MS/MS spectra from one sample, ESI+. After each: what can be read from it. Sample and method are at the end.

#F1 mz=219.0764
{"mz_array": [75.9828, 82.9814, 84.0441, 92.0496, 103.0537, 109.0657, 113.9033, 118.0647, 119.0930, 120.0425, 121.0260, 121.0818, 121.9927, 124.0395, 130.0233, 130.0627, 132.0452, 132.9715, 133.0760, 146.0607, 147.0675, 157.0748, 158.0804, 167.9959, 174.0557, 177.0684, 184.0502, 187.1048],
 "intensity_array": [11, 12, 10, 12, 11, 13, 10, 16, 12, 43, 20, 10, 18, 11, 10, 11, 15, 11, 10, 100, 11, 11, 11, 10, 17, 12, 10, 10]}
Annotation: Ion C11H11N2O3+, likely [M+H]+ of C11H10N2O3; structure open. Retention time: 118 s.
Peak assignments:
  84.0441 C4H6NO+ (loss of C7H5NO2)
  92.0496 C6H6N+ (loss of C5H5NO3)
  103.0537 C8H7+ (loss of C3H4N2O3)
  109.0657 C7H9O+ (loss of C4H2N2O2)
  118.0647 C8H8N+ (loss of C3H3NO3)
  124.0395 C6H6NO2+ (loss of C5H5NO)
  132.0452 C8H6NO+ (loss of C3H5NO2)
  133.0760 C8H9N2+ (loss of C3H2O3)
  146.0607 C9H8NO+ (loss of C2H3NO2)
  157.0748 C10H9N2+ (loss of CH2O3)
  174.0557 C10H8NO2+ (loss of CH3NO)

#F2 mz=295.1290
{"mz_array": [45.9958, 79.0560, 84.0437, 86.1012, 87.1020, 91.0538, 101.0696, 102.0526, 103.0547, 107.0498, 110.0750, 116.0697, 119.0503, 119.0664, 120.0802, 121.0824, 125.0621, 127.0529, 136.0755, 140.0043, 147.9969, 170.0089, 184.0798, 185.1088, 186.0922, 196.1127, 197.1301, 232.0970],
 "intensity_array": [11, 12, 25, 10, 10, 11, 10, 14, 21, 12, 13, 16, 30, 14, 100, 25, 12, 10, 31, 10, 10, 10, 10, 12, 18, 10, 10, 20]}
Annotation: Ion C14H19N2O5+, likely [M+H]+ of C14H18N2O5; structure open. Retention time: 122 s.
Peak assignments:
  79.0560 C6H7+
  84.0437 C4H6NO+
  91.0538 C7H7+
  101.0696 C4H9N2O+ (loss of C10H10O4)
  103.0547 C8H7+ (loss of C6H12N2O5)
  107.0498 C7H7O+ (loss of C7H12N2O4)
  116.0697 C5H10NO2+ (loss of C9H9NO3)
  119.0503 C8H7O+ (loss of C6H12N2O4)
  120.0802 C8H10N+ (loss of C6H9NO5)
  127.0529 C10H7+ (loss of C4H12N2O5)
  136.0755 C8H10NO+ (loss of C6H9NO4)
  170.0089 C6H4NO5+ (loss of C8H15N)
  185.1088 C12H13N2+ (loss of C2H6O5)
  186.0922 C12H12NO+ (loss of C2H7NO4)
  197.1301 C10H17N2O2+ (loss of C4H2O3)
  232.0970 C13H14NO3+ (loss of CH5NO2)
Candidates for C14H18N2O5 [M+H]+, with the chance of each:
  Glutamylphenylalanine, NC(CCC(=O)NC(Cc1ccccc1)C(=O)O)C(=O)O, p=0.25
  CC(C(=O)O)C(NC(=O)C(N)Cc1ccccc1)C(=O)O (in silico), p=0.03
  other, p=0.72

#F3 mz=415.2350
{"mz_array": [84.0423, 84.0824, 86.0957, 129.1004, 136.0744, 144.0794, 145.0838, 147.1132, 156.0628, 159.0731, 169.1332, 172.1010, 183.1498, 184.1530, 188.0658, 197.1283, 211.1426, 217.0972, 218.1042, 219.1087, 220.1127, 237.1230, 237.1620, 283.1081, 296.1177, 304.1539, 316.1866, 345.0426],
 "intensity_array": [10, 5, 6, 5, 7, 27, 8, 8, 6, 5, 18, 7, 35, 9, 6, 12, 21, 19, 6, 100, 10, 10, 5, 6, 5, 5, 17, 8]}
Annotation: Candidate ion formulas, none certain: C22H31N4O4+ 0.11. Small ions: 86.0957 C5H12N+, 84.0824 C5H10N+. Retention time: 130 s.

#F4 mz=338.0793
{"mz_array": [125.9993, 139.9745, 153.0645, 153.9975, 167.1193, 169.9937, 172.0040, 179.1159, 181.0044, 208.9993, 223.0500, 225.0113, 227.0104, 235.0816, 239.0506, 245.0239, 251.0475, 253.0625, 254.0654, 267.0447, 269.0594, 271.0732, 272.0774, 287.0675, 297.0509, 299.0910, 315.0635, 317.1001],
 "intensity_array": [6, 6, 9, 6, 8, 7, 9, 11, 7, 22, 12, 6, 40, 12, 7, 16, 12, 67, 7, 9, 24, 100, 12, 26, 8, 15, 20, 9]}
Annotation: Candidate ion formulas, none certain: C14H16N3O5S+ 0.40. Retention time: 132 s.

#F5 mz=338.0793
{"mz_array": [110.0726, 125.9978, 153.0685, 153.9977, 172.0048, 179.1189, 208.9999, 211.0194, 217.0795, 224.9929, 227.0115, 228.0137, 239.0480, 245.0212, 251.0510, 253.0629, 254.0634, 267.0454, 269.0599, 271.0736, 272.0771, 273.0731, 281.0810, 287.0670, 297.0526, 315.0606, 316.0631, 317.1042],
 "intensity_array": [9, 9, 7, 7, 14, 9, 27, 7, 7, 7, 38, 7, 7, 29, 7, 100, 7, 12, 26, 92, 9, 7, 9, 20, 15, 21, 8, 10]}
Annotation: Candidate ion formulas, none certain: C14H16N3O5S+ 0.49. Retention time: 136 s.

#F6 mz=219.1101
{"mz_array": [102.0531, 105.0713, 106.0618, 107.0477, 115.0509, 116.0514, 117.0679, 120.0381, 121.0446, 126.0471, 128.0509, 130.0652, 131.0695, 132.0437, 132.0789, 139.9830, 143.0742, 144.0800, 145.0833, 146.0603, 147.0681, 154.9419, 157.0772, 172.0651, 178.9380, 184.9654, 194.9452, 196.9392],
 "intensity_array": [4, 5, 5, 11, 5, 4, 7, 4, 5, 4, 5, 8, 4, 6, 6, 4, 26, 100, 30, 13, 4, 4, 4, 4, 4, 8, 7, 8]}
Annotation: Ion C12H15N2O2+, likely [M+H]+ of C12H14N2O2; structure open. This scan alone may not settle the call. Retention time: 140 s.
Peak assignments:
  102.0531 C4H8NO2+ (loss of C8H7N)
  105.0713 C8H9+ (loss of C4H6N2O2)
  107.0477 C7H7O+ (loss of C5H8N2O)
  115.0509 C4H7N2O2+ (loss of C8H8)
  116.0514 C8H6N+ (loss of C4H9NO2)
  128.0509 C9H6N+ (loss of C3H9NO2)
  130.0652 C9H8N+ (loss of C3H7NO2)
  132.0437 C8H6NO+ (loss of C4H9NO)
  144.0800 C10H10N+ (loss of C2H5NO2)
  146.0603 C9H8NO+ (loss of C3H7NO)
  157.0772 C10H9N2+ (loss of C2H6O2)

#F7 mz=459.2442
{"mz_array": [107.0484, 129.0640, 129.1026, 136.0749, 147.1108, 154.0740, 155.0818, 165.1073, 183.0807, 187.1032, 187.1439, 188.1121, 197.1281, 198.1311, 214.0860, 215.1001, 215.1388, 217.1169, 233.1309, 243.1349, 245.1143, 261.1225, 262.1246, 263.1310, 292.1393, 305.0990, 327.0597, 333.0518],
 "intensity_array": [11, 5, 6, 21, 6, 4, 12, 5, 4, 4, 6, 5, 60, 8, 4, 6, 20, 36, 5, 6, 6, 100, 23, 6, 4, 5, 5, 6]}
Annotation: Ion C20H35N4O8+, likely [M+H]+ of C20H34N4O8; structure open. This scan alone may not settle the call. Retention time: 142 s.
Peak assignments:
  107.0484 C7H7O+
  129.1026 C6H13N2O+
  136.0749 C8H10NO+
  155.0818 C7H11N2O2+
  183.0807 C13H11O+
  187.1439 C9H19N2O2+
  197.1281 C10H17N2O2+
  214.0860 C13H12NO2+
  215.1001 C4H15N4O6+
  215.1388 C10H19N2O3+
  217.1169 C9H17N2O4+
  243.1349 C11H19N2O4+
  245.1143 C10H17N2O5+
  261.1225 C9H17N4O5+ (loss of C11H18O3)
  292.1393 C12H22NO7+ (loss of C8H13N3O)
  305.0990 C11H17N2O8+ (loss of C9H18N2)
Candidates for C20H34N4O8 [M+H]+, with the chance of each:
  CCC(C)C(NC(=O)C(N)CCC(=O)O)C(=O)N1CCCC1C(=O)NC(C(=O)O)C(C)O (in silico), p=0.08
  CC(C)CC(NC(=O)C(N)CCC(=O)O)C(=O)N1CCCC1C(=O)NC(C(=O)O)C(C)O (in silico), p=0.05
  other, p=0.87

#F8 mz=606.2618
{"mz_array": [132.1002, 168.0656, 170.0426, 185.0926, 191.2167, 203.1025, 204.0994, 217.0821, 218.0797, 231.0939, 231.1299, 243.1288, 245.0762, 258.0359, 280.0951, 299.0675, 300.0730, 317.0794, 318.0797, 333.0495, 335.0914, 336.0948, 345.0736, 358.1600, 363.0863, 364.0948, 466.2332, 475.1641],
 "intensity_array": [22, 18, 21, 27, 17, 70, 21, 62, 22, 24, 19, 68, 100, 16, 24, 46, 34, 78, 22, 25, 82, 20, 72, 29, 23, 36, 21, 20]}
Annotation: Ion C24H40N5O13+, likely [M+H]+ of C24H39N5O13; structure open. This scan alone may not settle the call. Retention time: 146 s.
Peak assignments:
  168.0656 C8H10NO3+
  185.0926 C8H13N2O3+
  203.1025 C8H15N2O4+
  217.0821 C8H13N2O5+
  243.1288 C6H19N4O6+
  245.0762 C9H13N2O6+
  335.0914 C8H19N2O12+
  363.0863 C9H19N2O13+
  475.1641 C18H27N4O11+ (loss of C6H13NO2)

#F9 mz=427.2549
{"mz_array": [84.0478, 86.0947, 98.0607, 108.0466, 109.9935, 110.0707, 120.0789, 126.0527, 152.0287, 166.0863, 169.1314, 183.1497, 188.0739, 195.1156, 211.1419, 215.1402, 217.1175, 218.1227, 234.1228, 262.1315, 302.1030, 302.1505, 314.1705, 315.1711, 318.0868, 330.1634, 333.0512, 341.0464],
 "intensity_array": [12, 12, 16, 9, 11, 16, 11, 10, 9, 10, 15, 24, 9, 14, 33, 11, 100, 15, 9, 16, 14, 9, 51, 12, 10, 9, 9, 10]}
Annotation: Ion formula probably C20H35N4O6+. Retention time: 147 s.
Peak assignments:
  86.0947 C5H12N+
  98.0607 C5H8NO+
  110.0707 C5H8N3+
  166.0863 C9H12NO2+
  183.1497 C10H19N2O+
  195.1156 C15H15+
  215.1402 C10H19N2O3+
  217.1175 C9H17N2O4+
  234.1228 C12H16N3O2+ (loss of C8H19NO4)
  314.1705 C14H24N3O5+ (loss of C6H11NO)
  330.1634 C14H24N3O6+ (loss of C6H11N)
Candidates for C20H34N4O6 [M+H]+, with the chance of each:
  CC(C)CC(N)C(=O)N1CCCC1C(=O)N1CCCC1C(=O)NC(C(=O)O)C(C)O (in silico), p=0.05
  CCC(C)C(N)C(=O)N1CCCC1C(=O)N1CCCC1C(=O)NC(C(=O)O)C(C)O (in silico), p=0.05
  other, p=0.90

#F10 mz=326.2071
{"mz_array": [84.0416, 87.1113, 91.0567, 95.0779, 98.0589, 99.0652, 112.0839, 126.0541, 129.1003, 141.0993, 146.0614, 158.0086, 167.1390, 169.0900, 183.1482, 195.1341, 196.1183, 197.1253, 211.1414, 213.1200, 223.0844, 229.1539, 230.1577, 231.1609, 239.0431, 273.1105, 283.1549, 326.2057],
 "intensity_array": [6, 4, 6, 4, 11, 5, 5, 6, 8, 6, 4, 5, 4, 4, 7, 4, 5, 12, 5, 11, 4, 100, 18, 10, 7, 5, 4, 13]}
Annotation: Ion C16H28N3O4+, likely [M+H]+ of C16H27N3O4; structure open. Retention time: 149 s.
Peak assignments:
  98.0589 C5H8NO+
  126.0541 C6H8NO2+
  146.0614 C9H8NO+ (loss of C7H20N2O3)
  183.1482 C10H19N2O+ (loss of C6H9NO3)
  195.1341 C7H19N2O4+ (loss of C9H9N)
  229.1539 C11H21N2O3+ (loss of C5H7NO)
  326.2057 C16H28N3O4+ precursor
Candidates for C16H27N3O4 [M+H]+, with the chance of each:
  Pro-Pro-Ile, CCC(C)C(NC(=O)C1CCCN1C(=O)C1CCCN1)C(=O)O, p=0.14
  CC(C)C(NC(=O)C1CCN(C(=O)C2CCCN2)CC1)C(=O)O, p=0.08
  Pro-Pro-Leu, CC(C)CC(NC(=O)C1CCCN1C(=O)C1CCCN1)C(=O)O, p=0.04
  Ile-Pro-Pro, CCC(C)C(N)C(=O)N1CCCC1C(=O)N1CCCC1C(=O)O, p=0.03
  other, p=0.71

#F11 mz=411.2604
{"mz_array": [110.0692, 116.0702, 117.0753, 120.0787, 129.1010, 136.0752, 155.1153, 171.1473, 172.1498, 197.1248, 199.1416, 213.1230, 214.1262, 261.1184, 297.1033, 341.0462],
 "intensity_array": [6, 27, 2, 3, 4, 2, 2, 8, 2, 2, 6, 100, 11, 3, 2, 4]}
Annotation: Likely CC(C)C(N)C(=O)NC(C(=O)N1CCCC1C(=O)N1CCCC1C(=O)O)C(C)C or a close isomer (C20H34N4O5, [M+H]+). Class: Polypeptides. Retention time: 152 s.
Peak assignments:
  116.0702 C5H10NO2+
  129.1010 C6H13N2O+
  171.1473 C9H19N2O+
  213.1230 C10H17N2O3+ (loss of C10H18N2O2)
Candidates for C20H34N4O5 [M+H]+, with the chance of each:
  CC(C)C(N)C(=O)NC(C(=O)N1CCCC1C(=O)N1CCCC1C(=O)O)C(C)C, p=0.75
  other, p=0.25

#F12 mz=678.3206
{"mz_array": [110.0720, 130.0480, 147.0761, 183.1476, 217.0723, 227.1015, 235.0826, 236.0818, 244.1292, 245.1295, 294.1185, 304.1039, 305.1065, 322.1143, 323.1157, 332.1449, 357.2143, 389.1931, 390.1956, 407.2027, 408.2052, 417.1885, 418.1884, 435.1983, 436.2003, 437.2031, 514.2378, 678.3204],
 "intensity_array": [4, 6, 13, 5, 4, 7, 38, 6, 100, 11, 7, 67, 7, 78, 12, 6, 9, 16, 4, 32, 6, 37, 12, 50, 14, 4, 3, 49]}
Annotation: Ion formula probably C29H44N9O10+. Retention time: 154 s.
Peak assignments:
  147.0761 C5H11N2O3+
  236.0818 C14H10N3O+
  678.3204 C29H44N9O10+ precursor

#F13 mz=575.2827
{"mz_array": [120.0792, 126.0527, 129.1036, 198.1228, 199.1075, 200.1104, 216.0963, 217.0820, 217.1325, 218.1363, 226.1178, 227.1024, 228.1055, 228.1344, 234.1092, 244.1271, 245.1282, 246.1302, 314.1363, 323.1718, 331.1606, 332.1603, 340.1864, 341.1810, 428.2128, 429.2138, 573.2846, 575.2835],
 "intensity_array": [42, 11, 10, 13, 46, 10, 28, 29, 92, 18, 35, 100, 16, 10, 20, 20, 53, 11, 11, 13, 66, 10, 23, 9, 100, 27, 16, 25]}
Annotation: Likely NC(=O)CCC(NC(=O)C1CCCN1C(=O)C1CCCN1C(=O)C(N)Cc1ccccc1)C(=O)NC(CO)C(=O)O or a close isomer (C27H38N6O8, [M+H]+). Retention time: 156 s.
Peak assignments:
  120.0792 C8H10N+
  129.1036 C6H13N2O+
  198.1228 C9H16N3O2+
  199.1075 C9H15N2O3+
  217.1325 C13H17N2O+
  226.1178 C10H16N3O3+
  228.1344 C10H18N3O3+
  234.1092 C8H16N3O5+
  245.1282 C14H17N2O2+
  575.2835 C27H39N6O8+ precursor
Candidates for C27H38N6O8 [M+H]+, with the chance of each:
  NC(=O)CCC(NC(=O)C1CCCN1C(=O)C1CCCN1C(=O)C(N)Cc1ccccc1)C(=O)NC(CO)C(=O)O, p=0.71
  other, p=0.29

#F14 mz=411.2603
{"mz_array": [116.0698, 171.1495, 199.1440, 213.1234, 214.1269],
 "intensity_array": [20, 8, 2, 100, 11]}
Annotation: Likely CC(C)C(N)C(=O)NC(C(=O)N1CCCC1C(=O)N1CCCC1C(=O)O)C(C)C or a close isomer (C20H34N4O5, [M+H]+). Retention time: 156 s.
Peak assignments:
  116.0698 C5H10NO2+
  171.1495 C9H19N2O+
  213.1234 C10H17N2O3+ (loss of C10H18N2O2)
Candidates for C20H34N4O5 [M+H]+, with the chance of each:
  CC(C)C(N)C(=O)NC(C(=O)N1CCCC1C(=O)N1CCCC1C(=O)O)C(C)C, p=0.78
  other, p=0.22

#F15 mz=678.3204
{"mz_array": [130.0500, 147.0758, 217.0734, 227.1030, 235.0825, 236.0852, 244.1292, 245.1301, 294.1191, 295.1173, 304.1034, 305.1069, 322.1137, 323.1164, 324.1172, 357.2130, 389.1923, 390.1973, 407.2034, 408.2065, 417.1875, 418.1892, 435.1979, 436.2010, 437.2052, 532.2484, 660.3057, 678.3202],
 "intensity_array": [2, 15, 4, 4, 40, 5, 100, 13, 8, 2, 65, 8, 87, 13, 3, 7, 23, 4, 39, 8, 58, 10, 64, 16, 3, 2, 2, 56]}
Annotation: Ion formula probably C29H44N9O10+. Retention time: 156 s.
Peak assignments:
  147.0758 C5H11N2O3+
  678.3202 C29H44N9O10+ precursor

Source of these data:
Source given for the study: environmental samples
MS platform: maXis
Study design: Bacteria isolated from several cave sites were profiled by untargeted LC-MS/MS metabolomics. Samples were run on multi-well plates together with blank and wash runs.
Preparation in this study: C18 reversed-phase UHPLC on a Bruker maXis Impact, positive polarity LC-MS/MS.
Setting: cave
Material: bacterial isolate
Study: Cave Bacteria Metabolic Profiling
MassIVE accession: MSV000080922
